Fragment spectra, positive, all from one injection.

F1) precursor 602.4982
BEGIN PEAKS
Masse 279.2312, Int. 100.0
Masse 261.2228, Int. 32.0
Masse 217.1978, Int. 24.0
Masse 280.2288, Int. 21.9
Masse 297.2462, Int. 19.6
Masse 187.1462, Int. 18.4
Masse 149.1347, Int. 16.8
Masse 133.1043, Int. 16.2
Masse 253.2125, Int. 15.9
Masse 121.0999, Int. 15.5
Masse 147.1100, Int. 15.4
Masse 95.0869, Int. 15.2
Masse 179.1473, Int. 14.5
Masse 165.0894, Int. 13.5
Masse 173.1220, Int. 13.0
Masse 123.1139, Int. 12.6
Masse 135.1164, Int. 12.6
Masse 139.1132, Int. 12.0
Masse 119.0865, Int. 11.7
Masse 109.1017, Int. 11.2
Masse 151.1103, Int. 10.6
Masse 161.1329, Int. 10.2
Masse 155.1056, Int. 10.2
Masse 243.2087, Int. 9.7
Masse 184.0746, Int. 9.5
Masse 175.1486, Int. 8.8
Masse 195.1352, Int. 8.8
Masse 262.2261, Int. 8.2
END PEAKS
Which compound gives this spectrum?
Ion formula probably C34H68NO7+. This ion alone may not settle the call. RT 456 s.

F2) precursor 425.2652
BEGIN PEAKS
Masse 85.0283, Int. 100.0 [C4H5O2+]
Masse 144.1012, Int. 26.2
Masse 119.0845, Int. 6.0 [C9H11+]
Masse 155.0113, Int. 6.0
Masse 175.1500, Int. 5.7
Masse 109.0969, Int. 5.6
Masse 95.0869, Int. 5.0
Masse 105.0668, Int. 4.9
Masse 81.0696, Int. 4.8 [C6H9+]
Masse 147.1174, Int. 4.1 [C11H15+]
Masse 86.0321, Int. 4.0
END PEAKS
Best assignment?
Tentatively CCCCCCCCCCCCCCCC(=O)OCC(O)COP(=O)(O)OC or a related isomer (C20H41O7P, [M+H]+). A better scan would help confirm this. RT 458 s.
Structure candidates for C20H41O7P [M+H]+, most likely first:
  CCCCCCCCCCCCCCCC(=O)OCC(O)COP(=O)(O)OC, p=52%
  none of these, p=48%

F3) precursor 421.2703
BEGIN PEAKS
Masse 155.0097, Int. 100.0 [C5H8KO3+]
Masse 98.9843, Int. 92.5 [C2H4KO2+]
Masse 85.0284, Int. 60.4 [C4H5O2+]
Masse 183.0413, Int. 47.6 [C7H12KO3+]
Masse 144.0988, Int. 41.0
Masse 145.1012, Int. 37.6 [C11H13+]
Masse 131.0866, Int. 29.4
Masse 105.0698, Int. 29.0 [C8H9+]
Masse 117.0675, Int. 28.5
Masse 143.0839, Int. 24.8
Masse 107.0836, Int. 22.7
Masse 109.0986, Int. 18.0
Masse 119.0852, Int. 17.9 [C9H11+]
Masse 133.0883, Int. 15.8
Masse 133.1026, Int. 15.6
Masse 183.1145, Int. 15.3 [C9H20KO+]
Masse 185.1337, Int. 14.4
Masse 91.0556, Int. 13.4
Masse 129.0728, Int. 12.8
Masse 175.1505, Int. 12.6
Masse 93.0697, Int. 12.0 [C7H9+]
Masse 161.1281, Int. 12.0
Masse 174.1370, Int. 10.5
Masse 118.0755, Int. 10.3
Masse 80.9745, Int. 10.3 [C2H2KO+]
Masse 147.0788, Int. 9.5
Masse 199.1484, Int. 9.5 [C15H19+]
Masse 141.0690, Int. 9.4 [C11H9+]
END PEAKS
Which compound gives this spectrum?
Ion formula probably C23H42KO4+. This ion alone may not settle the call. RT 458 s.

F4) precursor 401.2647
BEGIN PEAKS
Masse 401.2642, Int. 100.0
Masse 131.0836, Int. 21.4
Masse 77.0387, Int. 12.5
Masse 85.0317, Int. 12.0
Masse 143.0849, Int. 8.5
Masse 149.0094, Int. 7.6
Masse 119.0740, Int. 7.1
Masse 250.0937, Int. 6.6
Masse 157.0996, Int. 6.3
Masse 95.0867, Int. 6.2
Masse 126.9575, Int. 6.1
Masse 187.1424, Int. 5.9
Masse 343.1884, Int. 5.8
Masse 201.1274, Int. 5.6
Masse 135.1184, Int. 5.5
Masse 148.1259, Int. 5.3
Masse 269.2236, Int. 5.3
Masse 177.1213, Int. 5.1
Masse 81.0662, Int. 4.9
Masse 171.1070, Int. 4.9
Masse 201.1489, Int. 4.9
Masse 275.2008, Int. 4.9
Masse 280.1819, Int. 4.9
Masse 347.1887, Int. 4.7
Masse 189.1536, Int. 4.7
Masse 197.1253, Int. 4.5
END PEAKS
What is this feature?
Ion formula C23H38NaO4+; adduct and structure open. This ion alone may not settle the call. RT 465 s.

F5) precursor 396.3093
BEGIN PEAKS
Masse 105.0696, Int. 100.0 [C8H9+]
Masse 119.0851, Int. 93.5 [C9H11+]
Masse 131.0851, Int. 90.0 [C10H11+]
Masse 133.1015, Int. 88.2 [C10H13+]
Masse 91.0540, Int. 84.5 [C7H7+]
Masse 117.0698, Int. 81.4 [C9H9+]
Masse 129.0699, Int. 73.6 [C10H9+]
Masse 143.0856, Int. 66.0 [C11H11+]
Masse 185.1315, Int. 62.2 [C14H17+]
Masse 171.1165, Int. 58.4 [C13H15+]
Masse 93.0693, Int. 57.8 [C7H9+]
Masse 157.1019, Int. 55.2 [C12H13+]
Masse 145.1007, Int. 54.8 [C11H13+]
Masse 147.1161, Int. 50.4 [C11H15+]
Masse 95.0857, Int. 42.3 [C7H11+]
Masse 121.1006, Int. 40.4 [C9H13+]
Masse 175.1469, Int. 36.7 [C13H19+]
Masse 203.1782, Int. 36.7 [C15H23+ (loss of C8H19NO4)]
Masse 107.0854, Int. 34.0 [C8H11+]
Masse 135.1167, Int. 30.8 [C10H15+]
Masse 161.1323, Int. 29.3 [C12H17+]
Masse 159.1149, Int. 26.7
Masse 199.1466, Int. 25.7 [C15H19+ (loss of C8H23NO4)]
Masse 175.1123, Int. 23.7 [C12H15O+]
Masse 158.1031, Int. 19.0
Masse 109.0997, Int. 15.9
Masse 79.0535, Int. 15.7 [C6H7+]
Masse 269.2255, Int. 15.6 [C20H29+ (loss of C3H13NO4)]
END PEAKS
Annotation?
Tentatively the lipid MG 20:4 (C23H38O4, [M+NH4]+). RT 465 s.

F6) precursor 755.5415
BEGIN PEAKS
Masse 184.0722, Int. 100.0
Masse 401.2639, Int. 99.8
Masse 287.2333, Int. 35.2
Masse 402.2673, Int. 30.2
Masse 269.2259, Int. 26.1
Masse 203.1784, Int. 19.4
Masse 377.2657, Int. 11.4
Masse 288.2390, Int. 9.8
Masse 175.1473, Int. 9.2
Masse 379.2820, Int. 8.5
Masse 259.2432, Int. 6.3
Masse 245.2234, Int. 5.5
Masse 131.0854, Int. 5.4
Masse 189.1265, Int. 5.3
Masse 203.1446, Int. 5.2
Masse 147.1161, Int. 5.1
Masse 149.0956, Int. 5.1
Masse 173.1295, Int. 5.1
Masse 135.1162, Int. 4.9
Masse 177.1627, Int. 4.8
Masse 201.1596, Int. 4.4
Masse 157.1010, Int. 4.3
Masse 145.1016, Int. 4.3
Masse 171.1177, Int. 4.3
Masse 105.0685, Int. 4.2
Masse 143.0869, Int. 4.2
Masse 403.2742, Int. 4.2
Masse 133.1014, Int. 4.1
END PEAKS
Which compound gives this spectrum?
By mass alone: 147.1161 C11H15+, 131.0854 C10H11+. RT 466 s.

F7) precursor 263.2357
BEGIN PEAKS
Masse 95.0852, Int. 100.0 [C7H11+ (loss of C11H20O)]
Masse 91.0544, Int. 58.7 [C7H7+ (loss of C11H24O)]
Masse 105.0701, Int. 44.6 [C8H9+ (loss of C10H22O)]
Masse 81.0695, Int. 43.1 [C6H9+ (loss of C12H22O)]
Masse 109.0998, Int. 26.6 [C8H13+ (loss of C10H18O)]
Masse 93.0710, Int. 24.1
Masse 147.1152, Int. 21.3
Masse 107.0850, Int. 17.9 [C8H11+ (loss of C10H20O)]
Masse 133.1011, Int. 17.0 [C10H13+ (loss of C8H18O)]
Masse 149.1307, Int. 12.7
Masse 96.0910, Int. 10.3
Masse 91.0388, Int. 9.0
Masse 175.1426, Int. 9.0
Masse 120.0937, Int. 8.4
Masse 119.0876, Int. 8.2
Masse 110.1069, Int. 7.2
Masse 135.1167, Int. 7.1 [C10H15+ (loss of C8H16O)]
Masse 79.0450, Int. 7.0
Masse 122.1050, Int. 6.9
Masse 161.1313, Int. 6.9 [C12H17+ (loss of C6H14O)]
Masse 163.1479, Int. 6.8 [C12H19+ (loss of C6H12O)]
Masse 77.0368, Int. 6.7
Masse 219.2090, Int. 6.7 [C16H27+ (loss of C2H4O)]
Masse 137.1288, Int. 6.3
Masse 117.0650, Int. 6.2
Masse 135.0777, Int. 6.1
Masse 97.0644, Int. 6.1 [C6H9O+ (loss of C12H22)]
Masse 134.0955, Int. 5.9
END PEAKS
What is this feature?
Ion formula probably C18H31O+. The call may need more than this one scan. RT 470 s.

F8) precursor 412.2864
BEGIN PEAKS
Masse 133.0310, Int. 100.0 [C5H9O2S+]
Masse 150.0575, Int. 93.6 [C5H12NO2S+]
Masse 104.0529, Int. 80.7 [C4H10NS+]
Masse 364.2847, Int. 19.8 [C22H38NO3+ (loss of CH4S)]
Masse 134.0363, Int. 19.3
Masse 109.0999, Int. 18.0 [C8H13+]
Masse 81.0708, Int. 17.1
Masse 112.9997, Int. 15.0
Masse 318.2845, Int. 11.6
Masse 93.0616, Int. 11.3
Masse 123.1177, Int. 11.3
Masse 91.0556, Int. 11.2
Masse 102.0518, Int. 10.8
Masse 169.0283, Int. 10.6
Masse 119.0915, Int. 10.1
Masse 105.0594, Int. 9.9
Masse 145.0991, Int. 8.9
Masse 95.0843, Int. 8.8 [C7H11+]
Masse 135.0238, Int. 8.6
Masse 135.1176, Int. 7.6 [C10H15+]
Masse 133.0978, Int. 7.0
Masse 272.2507, Int. 6.8
Masse 109.0602, Int. 6.5
Masse 177.0555, Int. 5.9
Masse 122.1013, Int. 5.8
Masse 99.0746, Int. 5.6
Masse 263.2394, Int. 5.6
Masse 255.2552, Int. 5.5
END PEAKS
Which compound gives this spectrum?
Tentatively the lipid FA 18:2 amide of methionine (C23H41NO3S, [M+H]+). RT 478 s.

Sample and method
Species: Mus musculus
Acquired on: maXis
Treatment: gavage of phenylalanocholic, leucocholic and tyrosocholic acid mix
Extract: methanol-water (7:3)
Material: jejunum
Health: healthy
Background: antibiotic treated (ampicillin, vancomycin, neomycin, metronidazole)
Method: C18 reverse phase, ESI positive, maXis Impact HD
Project: Antibiotic Mice All Tissue
Keywords: Antibiotics, Bile Acids, Mice tissue
Accession: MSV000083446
